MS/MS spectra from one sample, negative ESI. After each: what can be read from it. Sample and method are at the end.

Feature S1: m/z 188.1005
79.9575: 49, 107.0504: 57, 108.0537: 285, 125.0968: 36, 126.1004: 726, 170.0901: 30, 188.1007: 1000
The ion is C9H15O4-. What was isolated is the M+1 isotope of that ion.

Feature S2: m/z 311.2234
249.2228: 230 (C17H29O-), 251.1146: 37, 267.2332: 18 (C17H31O2-), 293.2127: 242 (C18H29O3-), 311.2235: 1000 (C18H31O4- (precursor))
Tentatively the lipid FA 18:2;O2 (C18H32O4, [M-H]-).

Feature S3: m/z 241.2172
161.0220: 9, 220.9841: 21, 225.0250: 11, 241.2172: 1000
The ion is C15H29O2-.

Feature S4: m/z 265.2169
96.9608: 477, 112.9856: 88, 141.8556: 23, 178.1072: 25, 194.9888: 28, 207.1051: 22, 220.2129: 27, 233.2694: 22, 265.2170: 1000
Ion formula probably C17H29O2-.

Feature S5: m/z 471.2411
96.9609: 22 (HO4S-), 233.9619: 5, 361.4279: 6, 465.9585: 5, 471.2415: 1000 (C24H39O7S- (precursor))
Ion formula probably C24H39O7S-. Class: Steroids and steroid derivatives.
Candidates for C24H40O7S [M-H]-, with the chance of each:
CC(CCCOS(=O)(=O)O)C1CCCC2C1C(O)CC1C2C(O)CC2CC(=O)CCC21C 28%
Ursodeoxycholic acid 3-sulfate, CC(CCC(=O)O)C1CCC2C3C(O)CC4CC(OS(=O)(=O)O)CCC4(C)C3CCC12C 5%
CC(CCC(=O)O)C1CCC2C3CCC4CC(O)(OS(=O)(=O)O)CCC4(C)C3CCC12C 3%
Chenodeoxycholic acid sulfate, CC(CCC(=O)O)C1CCC2C3C(OS(=O)(=O)O)CC4CC(O)CCC4(C)C3CCC12C 3%
not listed 61%

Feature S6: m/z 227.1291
165.1288: 184 (C11H17O-), 183.1393: 1000 (C11H19O2-), 207.0516: 156, 227.1296: 138 (C12H19O4- (precursor))
Tentatively the lipid FA 12:2;O2 (C12H20O4, [M-H]-).

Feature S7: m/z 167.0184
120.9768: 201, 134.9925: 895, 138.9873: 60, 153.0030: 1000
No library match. No confident formula. Precursor loses CH4O to 134.9925, C2H6O to 120.9768.

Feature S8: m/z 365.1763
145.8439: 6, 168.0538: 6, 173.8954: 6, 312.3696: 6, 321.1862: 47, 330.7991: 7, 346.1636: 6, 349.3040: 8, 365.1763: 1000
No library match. Formula candidates: C23H25O4- (score 0.27, explains 28%). Precursor loses CO2 to 321.1862.

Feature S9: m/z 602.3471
242.0804: 45 (C7H17NO6P-), 259.2434: 58 (C19H31-), 303.2335: 1000 (C20H31O2-), 528.3103: 108 (C27H47NO7P-)
Likely the lipid LPC 20:4 (C28H50NO7P, [M+CH3COO]-).

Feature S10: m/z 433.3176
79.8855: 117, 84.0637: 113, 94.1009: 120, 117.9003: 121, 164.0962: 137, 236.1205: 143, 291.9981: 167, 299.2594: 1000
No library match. Formula candidates: C23H45O7- (score 0.15, explains 39%).

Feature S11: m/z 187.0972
79.9577: 39, 107.0504: 138 (C7H7O-), 125.0971: 788 (C8H13O-), 154.9472: 34, 187.0974: 1000 (C9H15O4- (precursor))
[M-H]- of C9H16O4, probably Azelaic acid, O=C(O)CCCCCCCC(=O)O. Class: Fatty Acyls.
Candidates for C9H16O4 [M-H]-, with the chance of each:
Azelaic acid, O=C(O)CCCCCCCC(=O)O 88%
not listed 12%

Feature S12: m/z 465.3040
96.9609: 94 (HO4S-), 110.1369: 9, 110.9922: 8, 125.9069: 10, 216.9558: 9, 362.3639: 9, 398.1859: 8, 465.3040: 1000 (C27H45O4S- (precursor))
Tentatively cholesterol sulfate, CC(C)CCCC(C)C1CCC2C3CC=C4CC(OS(=O)(=O)O)CCC4(C)C3CCC12C (C27H46O4S, [M-H]-). Class: Steroids and steroid derivatives.
Candidates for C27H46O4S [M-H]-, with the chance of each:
cholesterol sulfate, CC(C)CCCC(C)C1CCC2C3CC=C4CC(OS(=O)(=O)O)CCC4(C)C3CCC12C 52%
CC(CCC(C)(C)C)C1CCC2C3CC=C4CC(OS(=O)(=O)O)CCC4(C)C3CCC12C 7%
CC(C)CCCC(C)C1CC2C3CC=C4CC(OS(=O)(=O)O)CCC4(C)C3CCC2(C)C1 6%
not listed 35%

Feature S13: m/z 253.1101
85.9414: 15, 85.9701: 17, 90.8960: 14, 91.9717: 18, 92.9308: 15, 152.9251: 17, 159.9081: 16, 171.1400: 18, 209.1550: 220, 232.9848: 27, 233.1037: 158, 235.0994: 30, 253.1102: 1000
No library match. No confident formula. Precursor loses H2O to 235.0994, HF to 233.1037.

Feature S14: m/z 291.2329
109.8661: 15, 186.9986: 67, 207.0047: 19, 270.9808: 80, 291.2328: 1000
Ion formula probably C19H31O2-.

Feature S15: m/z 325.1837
249.2223: 52 (C17H29O-), 265.1296: 5, 281.2273: 6, 293.2121: 72 (C18H29O3-), 304.9836: 36, 325.1844: 1000 (C18H29O3S- (precursor))
C18H29O3S-; most likely C18H30O3S as [M-H]-. No structure assigned.

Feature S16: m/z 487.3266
75.0088: 83 (C2H3O3-), 85.0299: 20 (C4H5O2-), 87.0090: 35 (C3H3O3-), 113.0244: 81 (C5H5O3-), 175.0243: 12 (C6H7O6-), 193.0345: 13 (C6H9O7-), 238.0769: 9, 239.1419: 8, 322.9917: 10, 364.0278: 9, 374.3360: 8, 466.9749: 13, 469.3156: 37 (C26H45O7-), 487.3265: 1000 (C26H47O8- (precursor))
C26H47O8-; most likely C26H48O8 as [M-H]-. No structure assigned.

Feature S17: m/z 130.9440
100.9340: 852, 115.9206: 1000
Likely inorganic or metal-containing ion.

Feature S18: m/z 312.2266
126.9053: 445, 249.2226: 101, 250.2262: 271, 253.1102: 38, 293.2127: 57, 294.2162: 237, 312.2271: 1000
Ion formula probably C18H31O4-. What was isolated is the M+1 isotope of that ion.

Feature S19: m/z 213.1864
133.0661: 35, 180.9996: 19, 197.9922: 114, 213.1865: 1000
Ion formula probably C13H25O2-.

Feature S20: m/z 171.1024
89.0249: 62 (C3H5O3-), 89.9954: 10, 104.9958: 16, 127.0760: 11 (C7H11O2-), 127.1127: 17 (C8H15O-), 132.1427: 9, 140.9001: 17, 142.9922: 17, 171.1025: 1000 (C9H15O3- (precursor))
Ion formula probably C9H15O3-. The call may need more than this one scan.

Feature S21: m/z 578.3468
224.0697: 98 (C7H15NO5P-), 279.2333: 1000 (C18H31O2-), 504.3103: 529 (C25H47NO7P-)
Likely the lipid LPC 18:2 (C26H50NO7P, [M+CH3COO]-).

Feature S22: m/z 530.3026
224.0698: 119, 255.2334: 1000 (C16H31O2-), 305.2493: 271, 480.3102: 758
Likely the lipid LPC 16:0 (C24H50NO7P, [M+Cl]-).

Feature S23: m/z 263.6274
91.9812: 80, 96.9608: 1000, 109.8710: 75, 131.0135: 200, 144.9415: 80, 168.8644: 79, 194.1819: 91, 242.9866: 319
Likely inorganic or metal-containing ion.

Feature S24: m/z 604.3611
224.0694: 109 (C7H15NO5P-), 305.2486: 1000 (C20H33O2-), 530.3249: 508 (C27H49NO7P-)
C30H55NO9P-; most likely C28H52NO7P as [M+CH3COO]-. No structure assigned.

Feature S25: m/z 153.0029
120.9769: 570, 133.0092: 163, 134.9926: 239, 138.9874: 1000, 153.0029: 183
Likely inorganic or metal-containing ion.

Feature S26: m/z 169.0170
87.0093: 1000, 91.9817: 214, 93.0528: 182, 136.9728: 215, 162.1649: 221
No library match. Formula candidates: C4H9O5S- (score 0.27, explains 35%).

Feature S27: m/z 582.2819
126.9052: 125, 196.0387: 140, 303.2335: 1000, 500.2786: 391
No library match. Formula candidates: C29H45NO9P- (score 0.59, explains 68%). The first would be C29H46NO9P as [M-H]-. Assuming C29H45NO9P-: main product ions: 500.2786 C25H43NO7P-, 303.2335 C20H31O2-, 196.0387 C5H11NO5P-.

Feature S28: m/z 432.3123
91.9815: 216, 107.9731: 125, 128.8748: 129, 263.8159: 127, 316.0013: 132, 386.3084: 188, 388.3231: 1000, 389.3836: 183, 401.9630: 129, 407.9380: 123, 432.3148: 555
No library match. Formula candidates: C26H42NO4- (score 0.37, explains 22%). Precursor loses CO2 to 388.3231, CH2O2 to 386.3084.

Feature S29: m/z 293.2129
83.0509: 78 (C5H7O-), 99.0827: 139, 113.0973: 28 (C7H13O-), 137.1339: 121 (C10H17-), 163.1494: 32 (C12H19-), 193.1602: 278 (C13H21O-), 221.1548: 44 (C14H21O2-), 236.1055: 38, 249.2232: 45 (C17H29O-), 274.3263: 21, 293.2128: 1000 (C18H29O3- (precursor))
Ion formula probably C18H29O3-.
